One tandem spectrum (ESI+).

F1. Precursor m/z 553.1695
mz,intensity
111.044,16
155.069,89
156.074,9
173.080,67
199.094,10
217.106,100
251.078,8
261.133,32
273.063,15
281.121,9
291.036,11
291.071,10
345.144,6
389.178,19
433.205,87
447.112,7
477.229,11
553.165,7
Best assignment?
Ranked ion formulas (unconfirmed): C29H29O11+, score 0.19. tR 4.9 min.

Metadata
Species named by the depositors: Homo sapiens
MS platform: maXis
Material: child mattress dust
Health: no asthma
Project: Mattress Dust
Accession: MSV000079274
